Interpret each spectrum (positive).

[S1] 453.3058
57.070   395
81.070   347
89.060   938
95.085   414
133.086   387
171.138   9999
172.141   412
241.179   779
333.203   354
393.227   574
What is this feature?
Ion C22H45O9+, likely [M+H]+ of C22H44O9; structure open. Confidence 0.76. Retention 310 s.
Structure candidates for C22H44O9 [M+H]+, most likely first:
CCCCCCCC(=O)OCCOCCOCCOCCOCCOCCOCCO 13%
CCCCC(CC)C(=O)OCCOCCOCCOCCOCCOCCOCCO 4%
not listed 83%
Peaks:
241.179 C14H25O3+
171.138 C10H19O2+
95.085 C7H11+
89.060 C4H9O2+

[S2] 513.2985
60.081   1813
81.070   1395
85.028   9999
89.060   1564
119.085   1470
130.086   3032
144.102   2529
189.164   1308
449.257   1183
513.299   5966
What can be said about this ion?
By mass alone: 144.102 C7H14NO2+, 130.086 C6H12NO2+, 119.085 C9H11+, 89.060 C4H9O2+, 85.028 C4H5O2+, 81.070 C6H9+, 60.081 C3H10N+. Possible markers: 89.060 (polyethylene glycol unit), 85.028 (the acylcarnitine marker). Formula: undetermined. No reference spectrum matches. Retention 304 s.

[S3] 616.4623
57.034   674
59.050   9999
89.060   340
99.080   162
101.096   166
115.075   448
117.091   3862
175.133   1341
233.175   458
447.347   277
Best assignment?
Likely PPG (10), CC(O)COC(C)COC(C)COC(C)COC(C)COC(C)COC(C)COC(C)COC(C)COC(C)CO (C30H62O11, [M+NH4]+). Class: Organooxygen compounds. Confidence 0.81. Retention 308 s.
Structure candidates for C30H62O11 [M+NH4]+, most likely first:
PPG (10), CC(O)COC(C)COC(C)COC(C)COC(C)COC(C)COC(C)COC(C)COC(C)COC(C)CO 81%
CC(O)COC(C)COC(C)COC(C)COC(C)COCC(C)OCC(C)OCC(C)OCC(C)OCC(C)O 6%
not listed 13%
Peaks:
233.175 C12H25O4+
175.133 C9H19O3+
117.091 C6H13O2+
115.075 C6H11O2+
59.050 C3H7O+
57.034 C3H5O+

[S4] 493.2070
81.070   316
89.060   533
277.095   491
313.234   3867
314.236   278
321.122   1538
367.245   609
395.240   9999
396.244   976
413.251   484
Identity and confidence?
Best ion formula, uncertain: C20H38NaO10S+. Confidence 0.51. Retention 306 s.
Peaks:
413.251 C20H38NaO7+ (SO3 lost)
395.240 C20H36NaO6+ (H2O4S lost)
367.245 C19H36NaO5+ (CH2O5S lost)
313.234 C16H34NaO4+ (C4H4O6S lost)
89.060 C4H9O2+

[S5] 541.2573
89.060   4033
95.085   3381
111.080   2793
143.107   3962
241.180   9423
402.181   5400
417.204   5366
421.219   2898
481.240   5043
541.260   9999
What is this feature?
By mass alone: 143.107 C8H15O2+, 111.080 C7H11O+, 95.085 C7H11+, 89.060 C4H9O2+. Possible markers: 89.060 (polyethylene glycol unit). Formula: undetermined. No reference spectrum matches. Retention 307 s.

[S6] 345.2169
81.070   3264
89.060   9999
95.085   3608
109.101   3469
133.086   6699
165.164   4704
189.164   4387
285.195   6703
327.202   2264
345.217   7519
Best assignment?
Ion C20H29N2O3+, likely [M+H]+ of C20H28N2O3; structure open. This scan alone may not settle the call. Confidence 0.80. Retention 309 s.
Peaks:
345.217 C20H29N2O3+ precursor
285.195 C18H25N2O+ (C2H4O2 lost)
189.164 C14H21+ (C6H8N2O3 lost)
165.164 C12H21+ (C8H8N2O3 lost)
109.101 C8H13+
95.085 C7H11+
81.070 C6H9+

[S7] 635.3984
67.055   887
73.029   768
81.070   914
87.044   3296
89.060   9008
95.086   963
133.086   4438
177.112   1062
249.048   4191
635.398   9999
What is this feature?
Ion C30H60NaO12+, likely [M+Na]+ of C30H60O12; structure open. Another ion of the same compound would help confirm this. Confidence 0.88. Retention 306 s.
Peaks:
635.398 C30H60NaO12+ precursor
177.112 C8H17O4+
95.086 C7H11+
89.060 C4H9O2+
87.044 C4H7O2+
81.070 C6H9+
73.029 C3H5O2+
67.055 C5H7+

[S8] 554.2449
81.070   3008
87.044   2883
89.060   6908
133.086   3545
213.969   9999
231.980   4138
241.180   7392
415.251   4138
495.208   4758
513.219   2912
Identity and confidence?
By mass alone: 89.060 C4H9O2+, 87.044 C4H7O2+, 81.070 C6H9+. Possible markers: 89.060 (polyethylene glycol unit). Formula: undetermined. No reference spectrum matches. Retention 302 s.

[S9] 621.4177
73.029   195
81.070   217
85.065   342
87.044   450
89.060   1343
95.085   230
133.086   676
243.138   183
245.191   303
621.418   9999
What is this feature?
Tentatively CCCCCCCCCCOCCOCCOCCOCCOCCOCCOCCOCCOCCOCCO or a related isomer (C30H62O11, [M+Na]+). This scan alone may not settle the call. Confidence 0.62. Retention 309 s.
Structure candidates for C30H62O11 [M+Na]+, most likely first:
CCCCCCCCCCOCCOCCOCCOCCOCCOCCOCCOCCOCCOCCO 62%
not listed 38%
Peaks:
621.418 C30H62NaO11+ precursor
245.191 C17H25O+
243.138 C16H19O2+
95.085 C7H11+
89.060 C4H9O2+
87.044 C4H7O2+
85.065 C5H9O+
81.070 C6H9+
73.029 C3H5O2+

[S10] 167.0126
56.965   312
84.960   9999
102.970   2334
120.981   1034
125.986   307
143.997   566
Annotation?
Reads as inorganic or metal-containing ion. Confidence 0.80. Retention 303 s.

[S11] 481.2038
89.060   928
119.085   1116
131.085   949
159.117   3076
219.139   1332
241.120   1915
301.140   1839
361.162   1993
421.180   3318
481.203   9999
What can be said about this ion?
Ion C22H34NaO10+, likely [M+Na]+ of C22H34O10; structure open. Confidence 0.82. Retention 307 s.
Peaks:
481.203 C22H34NaO10+ precursor
361.162 C18H26NaO6+ (C4H8O4 lost)
301.140 C16H22NaO4+ (C6H12O6 lost)
241.120 C14H18NaO2+
219.139 C14H19O2+
159.117 C12H15+
131.085 C10H11+
119.085 C9H11+
89.060 C4H9O2+

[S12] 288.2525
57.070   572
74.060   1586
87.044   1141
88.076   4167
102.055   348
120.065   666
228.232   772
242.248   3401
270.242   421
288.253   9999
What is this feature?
Ion C16H34NO3+, likely [M+H]+ of C16H33NO3; structure open. Class: Carboxylic acids and derivatives. Confidence 0.96. Retention 306 s.
Structure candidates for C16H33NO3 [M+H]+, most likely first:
2-[dodecyl(2-hydroxyethyl)amino]acetic acid, CCCCCCCCCCCCN(CCO)CC(=O)O 25%
not listed 75%
Peaks:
288.253 C16H34NO3+ precursor
270.242 C16H32NO2+ (H2O lost)
242.248 C15H32NO+ (CH2O2 lost)
228.232 C14H30NO+ (C2H4O2 lost)
120.065 C4H10NO3+ (C12H24 lost)
102.055 C4H8NO2+ (C12H26O lost)
88.076 C4H10NO+
87.044 C4H7O2+
74.060 C3H8NO+
57.070 C4H9+

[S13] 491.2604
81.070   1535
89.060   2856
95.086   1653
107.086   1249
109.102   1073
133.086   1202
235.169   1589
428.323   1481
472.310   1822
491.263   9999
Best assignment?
Best ion formula, uncertain: C22H44KO9+. Another ion of the same compound would help confirm this. Confidence 0.61. Retention 309 s.
Peaks:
491.263 C22H44KO9+ precursor
235.169 C15H23O2+
109.102 C8H13+
107.086 C8H11+
95.086 C7H11+
89.060 C4H9O2+
81.070 C6H9+

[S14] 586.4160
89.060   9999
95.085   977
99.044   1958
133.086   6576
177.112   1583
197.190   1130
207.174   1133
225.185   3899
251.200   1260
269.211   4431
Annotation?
Ion C28H60NO11+, likely [M+NH4]+ of C28H56O11; structure open. Confidence 0.78. Retention 304 s.
Peaks:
269.211 C16H29O3+
251.200 C16H27O2+
225.185 C14H25O2+
207.174 C14H23O+
197.190 C13H25O+
177.112 C8H17O4+
99.044 C5H7O2+
95.085 C7H11+
89.060 C4H9O2+

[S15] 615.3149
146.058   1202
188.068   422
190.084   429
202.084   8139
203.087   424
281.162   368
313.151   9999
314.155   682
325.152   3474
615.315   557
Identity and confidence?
Likely Urobilinogen, CCC1=C(C)C(Cc2[nH]c(Cc3[nH]c(CC4NC(=O)C(C)=C4CC)c(C)c3CCC(=O)O)c(CCC(=O)O)c2C)NC1=O (C33H44N4O6, [M+Na]+). Class: Tetrapyrroles and derivatives. Confidence 0.74. Retention 303 s.
Structure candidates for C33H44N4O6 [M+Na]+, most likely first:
Urobilinogen, CCC1=C(C)C(Cc2[nH]c(Cc3[nH]c(CC4NC(=O)C(C)=C4CC)c(C)c3CCC(=O)O)c(CCC(=O)O)c2C)NC1=O 74%
CCC1=C(C)C(Cc2[nH]c(Cc3[nH]c(CC4NC(=O)C(CC)=C4C)c(C)c3CCC(=O)O)c(CCC(=O)O)c2C)NC1=O 8%
not listed 18%
Peaks:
615.315 C33H44N4NaO6+ precursor
202.084 C10H13NNaO2+
190.084 C9H13NNaO2+
188.068 C9H11NNaO2+
146.058 C7H9NNaO+

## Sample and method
Species: Homo sapiens
MS platform: Q Exactive
Study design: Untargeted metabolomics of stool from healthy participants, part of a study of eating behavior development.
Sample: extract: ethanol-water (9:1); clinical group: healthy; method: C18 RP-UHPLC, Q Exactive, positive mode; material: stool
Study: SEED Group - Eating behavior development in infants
